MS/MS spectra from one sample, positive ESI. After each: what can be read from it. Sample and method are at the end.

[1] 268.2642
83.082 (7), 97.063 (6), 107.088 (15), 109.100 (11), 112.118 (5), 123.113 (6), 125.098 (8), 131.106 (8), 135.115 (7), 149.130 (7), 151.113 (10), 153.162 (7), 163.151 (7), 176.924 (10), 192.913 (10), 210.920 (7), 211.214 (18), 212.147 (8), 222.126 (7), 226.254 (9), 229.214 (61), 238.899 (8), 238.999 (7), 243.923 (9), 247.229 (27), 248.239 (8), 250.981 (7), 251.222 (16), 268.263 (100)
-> Ion formula probably C17H34NO+. This scan alone may not settle the call. tR 9.0 min.

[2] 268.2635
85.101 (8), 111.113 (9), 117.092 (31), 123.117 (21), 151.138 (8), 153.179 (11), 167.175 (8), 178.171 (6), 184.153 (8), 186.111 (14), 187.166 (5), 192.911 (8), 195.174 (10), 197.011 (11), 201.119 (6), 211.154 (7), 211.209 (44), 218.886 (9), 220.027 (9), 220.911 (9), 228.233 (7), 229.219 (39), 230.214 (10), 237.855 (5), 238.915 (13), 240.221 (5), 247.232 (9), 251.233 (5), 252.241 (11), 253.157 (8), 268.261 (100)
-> Ion formula probably C17H34NO+. This scan alone may not settle the call. Much of the strong signal is not assigned to this ion. tR 9.0 min.

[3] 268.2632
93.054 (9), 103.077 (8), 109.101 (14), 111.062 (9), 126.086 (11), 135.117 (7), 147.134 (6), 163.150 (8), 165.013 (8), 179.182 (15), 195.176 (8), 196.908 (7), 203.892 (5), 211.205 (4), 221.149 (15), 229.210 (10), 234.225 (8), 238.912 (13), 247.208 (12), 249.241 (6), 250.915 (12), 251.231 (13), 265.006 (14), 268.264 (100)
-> Ion formula probably C17H34NO+. This scan alone may not settle the call. Much of the strong signal is not assigned to this ion. tR 9.0 min.

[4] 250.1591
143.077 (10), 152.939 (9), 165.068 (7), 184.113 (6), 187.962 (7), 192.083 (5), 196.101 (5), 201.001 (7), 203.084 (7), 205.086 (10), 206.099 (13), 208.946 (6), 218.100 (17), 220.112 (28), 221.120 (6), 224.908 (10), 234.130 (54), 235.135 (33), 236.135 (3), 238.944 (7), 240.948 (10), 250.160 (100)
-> Ion formula probably C18H20N+. tR 9.1 min.

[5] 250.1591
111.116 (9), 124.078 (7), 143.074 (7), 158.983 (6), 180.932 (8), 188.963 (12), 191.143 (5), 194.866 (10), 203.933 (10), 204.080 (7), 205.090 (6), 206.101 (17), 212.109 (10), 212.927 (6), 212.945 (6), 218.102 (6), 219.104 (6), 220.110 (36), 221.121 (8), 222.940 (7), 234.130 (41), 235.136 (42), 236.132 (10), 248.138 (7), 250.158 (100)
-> Likely formula C18H19N ([M+H]+, ion C18H20N+). tR 9.1 min.

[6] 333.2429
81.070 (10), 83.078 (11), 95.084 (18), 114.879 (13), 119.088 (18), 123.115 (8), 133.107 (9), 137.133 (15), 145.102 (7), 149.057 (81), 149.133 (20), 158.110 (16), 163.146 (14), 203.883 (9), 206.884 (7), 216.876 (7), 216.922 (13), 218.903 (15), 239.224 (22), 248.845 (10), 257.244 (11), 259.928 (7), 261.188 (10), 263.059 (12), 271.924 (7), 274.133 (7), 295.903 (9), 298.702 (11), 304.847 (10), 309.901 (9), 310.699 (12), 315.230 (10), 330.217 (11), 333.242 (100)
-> Ion formula probably C21H33O3+. Much of the strong signal is not assigned to this ion. tR 9.2 min.

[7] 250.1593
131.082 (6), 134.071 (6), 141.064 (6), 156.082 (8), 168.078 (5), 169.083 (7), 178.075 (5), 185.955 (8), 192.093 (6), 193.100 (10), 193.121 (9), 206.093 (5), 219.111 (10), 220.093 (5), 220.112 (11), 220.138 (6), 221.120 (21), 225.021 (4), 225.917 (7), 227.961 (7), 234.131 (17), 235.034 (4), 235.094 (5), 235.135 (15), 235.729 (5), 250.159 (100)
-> Likely formula C18H19N ([M+H]+, ion C18H20N+). tR 9.2 min.

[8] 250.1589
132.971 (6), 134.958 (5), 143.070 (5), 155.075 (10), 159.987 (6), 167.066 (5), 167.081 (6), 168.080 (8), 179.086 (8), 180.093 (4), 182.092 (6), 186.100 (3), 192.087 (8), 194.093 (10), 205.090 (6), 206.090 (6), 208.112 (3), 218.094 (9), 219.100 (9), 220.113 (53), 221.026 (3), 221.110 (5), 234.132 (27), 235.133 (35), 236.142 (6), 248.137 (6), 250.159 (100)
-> Ion formula C18H20N+; adduct and structure open. This scan alone may not settle the call. tR 9.2 min.

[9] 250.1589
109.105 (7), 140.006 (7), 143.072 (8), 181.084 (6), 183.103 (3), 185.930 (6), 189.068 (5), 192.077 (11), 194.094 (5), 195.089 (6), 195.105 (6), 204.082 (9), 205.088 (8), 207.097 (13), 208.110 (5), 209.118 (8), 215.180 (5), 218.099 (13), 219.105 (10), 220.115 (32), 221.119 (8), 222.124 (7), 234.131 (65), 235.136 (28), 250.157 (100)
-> Ion formula C18H20N+; adduct and structure open. This scan alone may not settle the call. tR 9.2 min.

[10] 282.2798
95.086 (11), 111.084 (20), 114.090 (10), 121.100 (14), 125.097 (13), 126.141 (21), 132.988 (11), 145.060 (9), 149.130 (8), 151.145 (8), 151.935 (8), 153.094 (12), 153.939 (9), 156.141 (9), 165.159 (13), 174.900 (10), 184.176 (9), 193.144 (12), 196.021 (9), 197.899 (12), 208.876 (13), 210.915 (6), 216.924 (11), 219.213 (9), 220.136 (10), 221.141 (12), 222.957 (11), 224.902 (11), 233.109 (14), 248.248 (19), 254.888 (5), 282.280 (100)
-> Ion formula probably C18H36NO+. tR 9.2 min.

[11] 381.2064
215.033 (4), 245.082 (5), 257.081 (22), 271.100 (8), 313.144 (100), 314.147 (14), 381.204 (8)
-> Likely formula C24H28O4 ([M+H]+, ion C24H29O4+). Likely class: Coumarins and derivatives. tR 9.4 min.
Peak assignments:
m/z 215.033 C12H7O4+ (C12H22 lost)
m/z 245.082 C14H13O4+ (C10H16 lost)
m/z 257.081 C15H13O4+ (C9H16 lost)
m/z 313.144 C19H21O4+ (C5H8 lost)
m/z 381.204 C24H29O4+ precursor
Possible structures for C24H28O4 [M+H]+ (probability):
Ponfolin, C=CC(C)(C)Oc1c2c(c(C(C)(C)C=C)c3oc(=O)ccc13)OC(C)(C)C=C2: 0.48
Clausarin, C=CC(C)(C)c1cc2c(O)c3c(c(C(C)(C)C=C)c2oc1=O)OC(C)(C)C=C3: 0.06
something else: 0.46

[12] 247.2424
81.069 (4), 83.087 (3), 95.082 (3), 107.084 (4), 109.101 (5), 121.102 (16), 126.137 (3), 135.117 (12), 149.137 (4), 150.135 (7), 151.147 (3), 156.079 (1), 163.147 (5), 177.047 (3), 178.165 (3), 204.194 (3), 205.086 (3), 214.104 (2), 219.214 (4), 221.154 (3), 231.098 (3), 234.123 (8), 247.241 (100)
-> Ion formula probably C18H31+. tR 9.4 min.

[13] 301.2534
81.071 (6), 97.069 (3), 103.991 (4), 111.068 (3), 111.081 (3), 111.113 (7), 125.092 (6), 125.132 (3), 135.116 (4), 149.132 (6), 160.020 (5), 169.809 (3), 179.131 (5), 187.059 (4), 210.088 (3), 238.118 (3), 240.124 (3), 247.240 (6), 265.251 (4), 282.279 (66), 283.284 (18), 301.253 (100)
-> By mass alone: 149.132 C11H17+, 81.071 C6H9+. No formula scored well. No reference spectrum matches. tR 9.4 min.

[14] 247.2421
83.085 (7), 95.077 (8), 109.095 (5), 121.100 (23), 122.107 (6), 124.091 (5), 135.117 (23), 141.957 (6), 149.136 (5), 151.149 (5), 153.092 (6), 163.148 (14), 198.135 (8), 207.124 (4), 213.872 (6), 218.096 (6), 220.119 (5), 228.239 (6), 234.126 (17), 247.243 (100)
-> Ion formula probably C18H31+. tR 9.4 min.

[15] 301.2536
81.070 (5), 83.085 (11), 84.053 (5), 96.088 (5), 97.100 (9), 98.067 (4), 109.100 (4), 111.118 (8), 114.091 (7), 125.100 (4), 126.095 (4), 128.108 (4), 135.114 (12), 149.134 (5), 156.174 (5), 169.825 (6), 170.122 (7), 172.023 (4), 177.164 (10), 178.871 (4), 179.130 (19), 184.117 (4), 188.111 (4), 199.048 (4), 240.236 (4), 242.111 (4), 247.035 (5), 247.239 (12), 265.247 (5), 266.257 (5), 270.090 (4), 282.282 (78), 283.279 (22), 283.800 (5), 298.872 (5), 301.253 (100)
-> By mass alone: 111.118 C8H15+, 97.100 C7H13+, 83.085 C6H11+, 81.070 C6H9+. No formula scored well. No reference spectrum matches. tR 9.4 min.

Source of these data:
Source: Citrus sinensis
Instrument: maXis 4G
Preparation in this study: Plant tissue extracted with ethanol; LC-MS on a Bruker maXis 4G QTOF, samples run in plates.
Sample: genotype: rootstock: 897 (Cleo x Flying Dragon Trifoliate); health: Sick; strain: Ruby Red; material: Roots; hlb disease rating: 4
Study: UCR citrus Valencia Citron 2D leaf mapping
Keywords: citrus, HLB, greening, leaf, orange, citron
